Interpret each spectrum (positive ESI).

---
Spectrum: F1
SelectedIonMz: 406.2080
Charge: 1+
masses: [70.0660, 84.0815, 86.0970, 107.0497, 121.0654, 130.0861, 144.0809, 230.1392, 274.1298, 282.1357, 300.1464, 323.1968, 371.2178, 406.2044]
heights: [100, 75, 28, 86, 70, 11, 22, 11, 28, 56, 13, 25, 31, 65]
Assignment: Small ions: 121.0654 C8H9O+, 107.0497 C7H7O+, 86.0970 C5H12N+, 84.0815 C5H10N+. tR 5.0 min.

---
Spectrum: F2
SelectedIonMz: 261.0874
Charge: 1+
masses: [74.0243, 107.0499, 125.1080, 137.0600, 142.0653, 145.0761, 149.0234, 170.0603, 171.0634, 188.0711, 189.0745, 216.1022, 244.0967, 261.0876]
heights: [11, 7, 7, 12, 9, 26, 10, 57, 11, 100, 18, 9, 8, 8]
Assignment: C13H13N2O4+; most likely C13H12N2O4 as [M+H]+. No structure assigned. tR 5.0 min.
Peak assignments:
- 261.0876 C13H13N2O4+ precursor
- 188.0711 C11H10NO2+
- 170.0603 C11H8NO+
- 149.0234 C8H5O3+
- 145.0761 C9H9N2+
- 142.0653 C10H8N+
- 137.0600 C8H9O2+
- 107.0499 C7H7O+
- 74.0243 C2H4NO2+
Structure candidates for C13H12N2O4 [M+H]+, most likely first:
- O=C(O)C1Cc2c([nH]c3ccccc23)C(C(=O)O)N1: 0.10
- other: 0.90

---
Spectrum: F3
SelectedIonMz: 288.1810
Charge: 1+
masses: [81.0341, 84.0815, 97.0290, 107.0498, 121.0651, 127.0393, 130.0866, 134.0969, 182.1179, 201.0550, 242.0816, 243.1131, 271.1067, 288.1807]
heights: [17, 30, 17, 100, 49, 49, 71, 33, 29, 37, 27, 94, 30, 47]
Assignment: Small ions: 130.0866 C6H12NO2+, 127.0393 C6H7O3+, 97.0290 C5H5O2+, 84.0815 C5H10N+, 81.0341 C5H5O+. tR 5.0 min.

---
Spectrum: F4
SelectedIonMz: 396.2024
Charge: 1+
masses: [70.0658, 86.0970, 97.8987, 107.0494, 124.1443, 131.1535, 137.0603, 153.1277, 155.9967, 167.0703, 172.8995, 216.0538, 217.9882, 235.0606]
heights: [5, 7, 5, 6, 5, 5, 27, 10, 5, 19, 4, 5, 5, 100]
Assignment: Tentative composition C20H30NO7+. tR 5.0 min.
Peak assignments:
- 235.0606 C12H11O5+
- 167.0703 C9H11O3+
- 153.1277 C10H17O+
- 137.0603 C8H9O2+
- 107.0494 C7H7O+
Structure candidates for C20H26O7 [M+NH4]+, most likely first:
- 4,7,9,9'-Tetrahydroxy-3,3'-dimethoxy-8-O-4'-neolignan, COc1cc(C(O)C(CO)Oc2ccc(CCCO)cc2OC)ccc1O: 0.15
- other: 0.85

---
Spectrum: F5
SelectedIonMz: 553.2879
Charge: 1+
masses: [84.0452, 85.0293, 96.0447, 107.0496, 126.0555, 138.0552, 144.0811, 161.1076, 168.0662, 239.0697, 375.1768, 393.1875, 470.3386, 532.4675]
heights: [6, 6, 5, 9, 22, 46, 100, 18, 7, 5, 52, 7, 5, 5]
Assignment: Small ions: 168.0662 C8H10NO3+, 144.0811 C10H10N+, 138.0552 C7H8NO2+, 126.0555 C6H8NO2+, 107.0496 C7H7O+, 96.0447 C5H6NO+, 85.0293 C4H5O2+, 84.0452 C4H6NO+. tR 5.0 min.

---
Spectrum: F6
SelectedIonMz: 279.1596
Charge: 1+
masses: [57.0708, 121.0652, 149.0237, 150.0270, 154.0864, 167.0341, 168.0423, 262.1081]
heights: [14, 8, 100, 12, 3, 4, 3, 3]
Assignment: C16H23O4+; most likely C16H22O4 as [M+H]+. No structure assigned. Class: Benzene and substituted derivatives. tR 5.0 min.
Peak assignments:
- 167.0341 C8H7O4+
- 149.0237 C8H5O3+
- 121.0652 C8H9O+
- 57.0708 C4H9+
Structure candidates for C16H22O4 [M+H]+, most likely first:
- Dibutyl phthalate, CCCCOC(=O)c1ccccc1C(=O)OCCCC: 0.30
- Diisobutyl phthalate, CC(C)COC(=O)c1ccccc1C(=O)OCC(C)C: 0.09
- other: 0.61

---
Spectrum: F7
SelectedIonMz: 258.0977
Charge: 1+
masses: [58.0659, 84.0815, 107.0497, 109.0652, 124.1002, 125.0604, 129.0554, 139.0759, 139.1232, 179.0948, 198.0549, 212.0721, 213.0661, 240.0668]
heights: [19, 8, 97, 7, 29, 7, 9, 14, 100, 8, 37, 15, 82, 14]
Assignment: Small ions: 139.0759 C8H11O2+, 129.0554 C6H9O3+, 125.0604 C7H9O2+, 109.0652 C7H9O+, 107.0497 C7H7O+, 84.0815 C5H10N+, 58.0659 C3H8N+. tR 5.0 min.

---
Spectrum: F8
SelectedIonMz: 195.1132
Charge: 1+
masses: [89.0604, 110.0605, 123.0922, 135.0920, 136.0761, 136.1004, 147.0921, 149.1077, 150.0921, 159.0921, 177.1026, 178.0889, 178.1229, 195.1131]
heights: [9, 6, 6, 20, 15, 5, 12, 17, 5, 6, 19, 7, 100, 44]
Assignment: Composition C10H15N2O2+; not identified further. tR 5.0 min.

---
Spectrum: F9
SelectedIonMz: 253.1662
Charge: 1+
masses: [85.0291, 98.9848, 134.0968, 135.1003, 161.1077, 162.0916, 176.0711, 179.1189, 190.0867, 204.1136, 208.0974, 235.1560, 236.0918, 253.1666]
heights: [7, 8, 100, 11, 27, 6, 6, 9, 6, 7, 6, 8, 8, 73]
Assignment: Ranked ion formulas (unconfirmed): C12H21N4O2+ 0.93. The first would be C12H20N4O2 as [M+H]+. If C12H21N4O2+: fragments: 235.1560 C12H19N4O+, 204.1136 C11H14N3O+, 179.1189 C10H15N2O+, 162.0916 C10H12NO+, 161.1077 C10H13N2+, 134.0968 C9H12N+, 85.0291 C4H5O2+. tR 5.0 min.

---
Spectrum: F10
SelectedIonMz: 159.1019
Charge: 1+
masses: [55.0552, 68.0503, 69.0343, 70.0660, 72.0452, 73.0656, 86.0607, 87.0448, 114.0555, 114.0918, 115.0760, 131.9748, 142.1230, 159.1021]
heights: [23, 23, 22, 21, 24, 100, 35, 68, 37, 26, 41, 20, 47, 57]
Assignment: Small ions: 115.0760 C6H11O2+, 114.0918 C6H12NO+, 114.0555 C5H8NO2+, 87.0448 C4H7O2+, 86.0607 C4H8NO+, 73.0656 C4H9O+. tR 5.0 min.

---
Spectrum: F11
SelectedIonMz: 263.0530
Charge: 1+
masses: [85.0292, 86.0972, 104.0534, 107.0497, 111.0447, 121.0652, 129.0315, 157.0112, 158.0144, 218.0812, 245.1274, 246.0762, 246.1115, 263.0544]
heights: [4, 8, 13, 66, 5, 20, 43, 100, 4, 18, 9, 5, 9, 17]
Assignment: Tentative composition C11H12NaO6+. tR 5.0 min.
Peak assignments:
- 263.0544 C11H12NaO6+ precursor
- 157.0112 C4H6NaO5+
- 129.0315 C7H6NaO+
- 121.0652 C8H9O+
- 111.0447 C6H7O2+
- 107.0497 C7H7O+
- 85.0292 C4H5O2+

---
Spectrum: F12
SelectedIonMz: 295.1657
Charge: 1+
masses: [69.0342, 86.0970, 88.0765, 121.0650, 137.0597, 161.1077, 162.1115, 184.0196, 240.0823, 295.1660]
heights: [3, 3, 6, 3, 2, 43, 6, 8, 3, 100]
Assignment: C15H23N2O4+; most likely C15H22N2O4 as [M+H]+. No structure assigned. This scan alone may not settle the call. tR 5.0 min.
Peak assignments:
- 295.1660 C15H23N2O4+ precursor
- 161.1077 C10H13N2+
- 137.0597 C8H9O2+
- 121.0650 C8H9O+
- 88.0765 C4H10NO+
- 86.0970 C5H12N+
- 69.0342 C4H5O+

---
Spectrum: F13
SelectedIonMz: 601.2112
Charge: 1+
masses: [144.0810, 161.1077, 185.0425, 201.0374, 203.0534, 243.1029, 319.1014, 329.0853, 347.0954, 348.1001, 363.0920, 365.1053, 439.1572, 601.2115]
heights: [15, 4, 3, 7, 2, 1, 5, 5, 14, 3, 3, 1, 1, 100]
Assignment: C25H38NaO15+; most likely C25H38O15 as [M+Na]+. No structure assigned. tR 5.0 min.

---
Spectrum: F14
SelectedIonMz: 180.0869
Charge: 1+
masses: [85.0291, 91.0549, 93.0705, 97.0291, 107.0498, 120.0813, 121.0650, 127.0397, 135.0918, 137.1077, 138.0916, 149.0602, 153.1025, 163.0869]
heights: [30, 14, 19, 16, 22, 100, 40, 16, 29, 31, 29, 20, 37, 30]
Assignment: Tentative composition C6H14NO5+. This scan alone may not settle the call. Some main peaks are unassigned, so the spectrum may be mixed. tR 5.1 min.

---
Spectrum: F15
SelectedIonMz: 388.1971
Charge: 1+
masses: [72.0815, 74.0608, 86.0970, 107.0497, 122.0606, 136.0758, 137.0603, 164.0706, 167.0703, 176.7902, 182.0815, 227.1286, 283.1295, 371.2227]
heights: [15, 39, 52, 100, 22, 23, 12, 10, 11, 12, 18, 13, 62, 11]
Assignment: Tentative composition C18H30NO8+. tR 5.1 min.
Peak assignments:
- 227.1286 C12H19O4+
- 182.0815 C9H12NO3+
- 167.0703 C9H11O3+
- 164.0706 C9H10NO2+
- 137.0603 C8H9O2+
- 136.0758 C8H10NO+
- 122.0606 C7H8NO+
- 107.0497 C7H7O+
- 86.0970 C5H12N+
- 74.0608 C3H8NO+
- 72.0815 C4H10N+

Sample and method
Source: Cyrtopodium glutiniferum
Mass spectrometer: Q Exactive Plus
Preparation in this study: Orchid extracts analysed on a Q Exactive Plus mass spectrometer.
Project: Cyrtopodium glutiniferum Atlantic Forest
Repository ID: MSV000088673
